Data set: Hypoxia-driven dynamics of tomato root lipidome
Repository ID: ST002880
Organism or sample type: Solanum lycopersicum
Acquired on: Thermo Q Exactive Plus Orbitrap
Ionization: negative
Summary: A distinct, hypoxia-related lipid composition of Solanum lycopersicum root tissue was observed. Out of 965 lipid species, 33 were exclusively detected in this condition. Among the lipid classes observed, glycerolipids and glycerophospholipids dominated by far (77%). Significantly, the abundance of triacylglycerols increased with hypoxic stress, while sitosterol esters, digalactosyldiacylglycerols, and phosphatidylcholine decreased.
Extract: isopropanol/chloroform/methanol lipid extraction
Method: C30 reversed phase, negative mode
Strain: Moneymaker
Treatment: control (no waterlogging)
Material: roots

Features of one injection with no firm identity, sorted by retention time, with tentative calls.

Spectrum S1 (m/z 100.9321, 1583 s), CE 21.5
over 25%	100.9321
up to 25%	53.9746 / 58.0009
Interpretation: Likely inorganic or metal-containing ion. A better scan would help confirm this. (p = 0.78)

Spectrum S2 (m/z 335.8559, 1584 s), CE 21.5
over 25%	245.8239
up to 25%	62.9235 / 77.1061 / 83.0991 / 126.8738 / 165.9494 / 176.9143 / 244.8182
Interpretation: Likely inorganic or metal-containing ion. (p = 0.80)

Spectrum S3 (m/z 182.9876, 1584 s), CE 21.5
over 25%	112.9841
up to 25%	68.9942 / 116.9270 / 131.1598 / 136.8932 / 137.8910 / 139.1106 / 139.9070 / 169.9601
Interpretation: Likely inorganic or metal-containing ion. A better scan would help confirm this. (p = 0.78)

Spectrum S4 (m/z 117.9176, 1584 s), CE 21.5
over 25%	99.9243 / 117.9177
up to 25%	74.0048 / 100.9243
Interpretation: Likely inorganic or metal-containing ion. A better scan would help confirm this. (p = 0.78) The spectrum may be mixed.

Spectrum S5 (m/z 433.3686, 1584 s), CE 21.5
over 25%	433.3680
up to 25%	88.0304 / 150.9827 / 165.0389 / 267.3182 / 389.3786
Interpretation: Best ion formula, uncertain: C28H49O3-.

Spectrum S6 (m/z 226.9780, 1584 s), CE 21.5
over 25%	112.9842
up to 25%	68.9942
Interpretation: Likely inorganic or metal-containing ion. A better scan would help confirm this. (p = 0.78)

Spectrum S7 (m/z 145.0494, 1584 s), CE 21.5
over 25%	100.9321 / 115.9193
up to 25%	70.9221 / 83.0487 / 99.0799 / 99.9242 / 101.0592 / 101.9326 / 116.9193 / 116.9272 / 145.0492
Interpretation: Likely inorganic or metal-containing ion. (p = 0.80) The spectrum may be mixed.

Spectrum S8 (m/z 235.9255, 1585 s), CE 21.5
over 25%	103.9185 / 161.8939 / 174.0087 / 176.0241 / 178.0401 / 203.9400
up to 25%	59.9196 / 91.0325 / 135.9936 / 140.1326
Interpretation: Likely inorganic or metal-containing ion. A better scan would help confirm this. (p = 0.78)

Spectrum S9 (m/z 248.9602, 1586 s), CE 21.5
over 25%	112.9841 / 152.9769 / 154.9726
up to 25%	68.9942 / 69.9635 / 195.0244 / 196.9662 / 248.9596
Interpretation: Likely inorganic or metal-containing ion. (p = 0.80)

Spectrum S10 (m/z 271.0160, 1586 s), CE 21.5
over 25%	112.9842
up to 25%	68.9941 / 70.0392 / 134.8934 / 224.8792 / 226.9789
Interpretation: Likely inorganic or metal-containing ion. (p = 0.80)

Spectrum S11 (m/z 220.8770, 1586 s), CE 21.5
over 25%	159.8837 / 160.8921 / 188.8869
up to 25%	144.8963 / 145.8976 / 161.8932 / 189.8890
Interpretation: Likely inorganic or metal-containing ion. (p = 0.80)

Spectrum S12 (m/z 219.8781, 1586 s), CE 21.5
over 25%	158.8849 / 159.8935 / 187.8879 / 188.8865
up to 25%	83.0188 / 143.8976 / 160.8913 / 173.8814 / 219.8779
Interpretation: Likely inorganic or metal-containing ion. (p = 0.80)

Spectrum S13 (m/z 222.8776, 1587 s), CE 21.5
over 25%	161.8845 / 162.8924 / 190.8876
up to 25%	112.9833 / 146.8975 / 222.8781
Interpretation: Likely inorganic or metal-containing ion. (p = 0.80)

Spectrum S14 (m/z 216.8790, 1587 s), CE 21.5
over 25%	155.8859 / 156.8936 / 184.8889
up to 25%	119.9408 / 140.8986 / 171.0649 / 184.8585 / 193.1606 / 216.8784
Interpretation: Likely inorganic or metal-containing ion. (p = 0.80)

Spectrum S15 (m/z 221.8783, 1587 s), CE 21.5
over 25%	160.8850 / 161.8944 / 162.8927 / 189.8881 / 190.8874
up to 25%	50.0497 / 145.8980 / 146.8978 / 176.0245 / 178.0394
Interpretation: Likely inorganic or metal-containing ion. (p = 0.80)

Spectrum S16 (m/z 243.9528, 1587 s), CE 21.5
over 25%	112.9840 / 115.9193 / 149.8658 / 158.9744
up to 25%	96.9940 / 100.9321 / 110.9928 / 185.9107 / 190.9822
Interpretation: Likely inorganic or metal-containing ion. (p = 0.80)

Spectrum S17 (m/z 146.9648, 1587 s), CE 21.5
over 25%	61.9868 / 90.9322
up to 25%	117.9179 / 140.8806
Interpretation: Likely inorganic or metal-containing ion. (p = 0.65) The spectrum may be mixed.

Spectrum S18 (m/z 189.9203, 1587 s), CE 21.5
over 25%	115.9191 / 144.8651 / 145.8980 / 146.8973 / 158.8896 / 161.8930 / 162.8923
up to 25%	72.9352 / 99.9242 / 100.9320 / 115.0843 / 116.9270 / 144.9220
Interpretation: Likely inorganic or metal-containing ion. (p = 0.80)

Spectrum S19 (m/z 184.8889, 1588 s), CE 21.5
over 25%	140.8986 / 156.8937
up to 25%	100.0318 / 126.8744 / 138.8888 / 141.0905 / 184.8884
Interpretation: Mass differences fit CO to 156.8937, CO2 to 140.8986.

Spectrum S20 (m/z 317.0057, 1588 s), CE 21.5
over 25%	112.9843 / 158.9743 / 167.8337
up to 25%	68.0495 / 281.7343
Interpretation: Likely inorganic or metal-containing ion. (p = 0.65)

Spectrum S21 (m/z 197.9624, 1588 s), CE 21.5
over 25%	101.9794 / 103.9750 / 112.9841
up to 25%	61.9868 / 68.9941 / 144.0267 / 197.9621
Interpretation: Likely inorganic or metal-containing ion. (p = 0.80)

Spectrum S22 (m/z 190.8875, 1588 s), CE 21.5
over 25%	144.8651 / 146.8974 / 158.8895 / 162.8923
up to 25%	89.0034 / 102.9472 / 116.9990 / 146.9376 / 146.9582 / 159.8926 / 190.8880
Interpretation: Likely inorganic or metal-containing ion. (p = 0.80) The spectrum may be mixed.

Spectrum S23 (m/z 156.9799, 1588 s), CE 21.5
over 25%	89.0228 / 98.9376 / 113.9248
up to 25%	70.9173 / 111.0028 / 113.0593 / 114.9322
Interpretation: Likely inorganic or metal-containing ion. A better scan would help confirm this. (p = 0.78) The spectrum may be mixed.

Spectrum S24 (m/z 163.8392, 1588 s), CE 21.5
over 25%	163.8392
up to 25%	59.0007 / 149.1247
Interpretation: Likely inorganic or metal-containing ion. A better scan would help confirm this. (p = 0.78)

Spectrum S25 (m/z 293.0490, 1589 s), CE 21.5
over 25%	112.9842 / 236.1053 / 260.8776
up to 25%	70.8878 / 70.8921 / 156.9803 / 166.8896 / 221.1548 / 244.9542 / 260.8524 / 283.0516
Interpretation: Likely inorganic or metal-containing ion. (p = 0.80) The spectrum may be mixed.

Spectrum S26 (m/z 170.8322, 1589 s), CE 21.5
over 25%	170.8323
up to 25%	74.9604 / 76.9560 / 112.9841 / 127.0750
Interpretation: Likely inorganic or metal-containing ion. (p = 0.80) The spectrum may be mixed.

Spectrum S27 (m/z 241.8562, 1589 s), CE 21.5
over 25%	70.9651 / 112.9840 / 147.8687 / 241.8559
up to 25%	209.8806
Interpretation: Likely inorganic or metal-containing ion. A better scan would help confirm this. (p = 0.78)

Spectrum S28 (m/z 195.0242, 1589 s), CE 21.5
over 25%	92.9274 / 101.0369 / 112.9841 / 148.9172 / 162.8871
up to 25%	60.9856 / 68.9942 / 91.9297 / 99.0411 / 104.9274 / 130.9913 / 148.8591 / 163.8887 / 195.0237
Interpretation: Likely inorganic or metal-containing ion. (p = 0.80) The spectrum may be mixed.

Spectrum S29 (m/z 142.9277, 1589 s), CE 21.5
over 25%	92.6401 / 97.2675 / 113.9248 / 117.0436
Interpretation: Likely inorganic or metal-containing ion. A better scan would help confirm this. (p = 0.78)
